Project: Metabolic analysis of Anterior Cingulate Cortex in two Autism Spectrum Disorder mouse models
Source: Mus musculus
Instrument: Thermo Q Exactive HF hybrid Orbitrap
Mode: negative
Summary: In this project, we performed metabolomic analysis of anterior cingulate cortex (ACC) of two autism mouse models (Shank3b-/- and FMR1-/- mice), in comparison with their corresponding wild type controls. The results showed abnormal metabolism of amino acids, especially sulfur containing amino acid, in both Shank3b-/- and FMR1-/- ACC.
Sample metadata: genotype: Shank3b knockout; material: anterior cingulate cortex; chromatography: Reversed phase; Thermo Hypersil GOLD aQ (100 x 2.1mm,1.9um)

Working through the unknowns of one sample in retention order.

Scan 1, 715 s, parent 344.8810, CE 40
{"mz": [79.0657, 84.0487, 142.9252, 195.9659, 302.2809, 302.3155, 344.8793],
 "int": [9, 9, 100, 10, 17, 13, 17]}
Likely inorganic or metal-containing ion. This scan alone may not settle the call.

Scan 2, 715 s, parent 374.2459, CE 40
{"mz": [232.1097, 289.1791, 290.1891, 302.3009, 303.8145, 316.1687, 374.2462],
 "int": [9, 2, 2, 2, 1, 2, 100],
 "assignment": ["C12H14N3O2- (C9H18O lost)", "", "C16H24N3O2- (C5H8O lost)", "", "", "C17H22N3O3- (C4H10 lost)", "C21H32N3O3- (precursor)"]}
Tentatively CC(C)(C)C(=O)Nc1cc(NC(=O)C(C)(C)C)cc(NC(=O)C(C)(C)C)c1 (C21H33N3O3, [M-H]-).
Ranked candidates for C21H33N3O3 [M-H]-: CC(C)(C)C(=O)Nc1cc(NC(=O)C(C)(C)C)cc(NC(=O)C(C)(C)C)c1: 0.63; CC(C)(C)C(=O)Nc1ccc(NC(=O)C(C)(C)C)c(NC(=O)C(C)(C)C)c1: 0.03; other: 0.34

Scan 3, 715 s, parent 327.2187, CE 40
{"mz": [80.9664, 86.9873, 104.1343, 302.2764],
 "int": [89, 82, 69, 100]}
Tentative composition C18H31O5-. Much of the strong signal is not assigned to this ion.
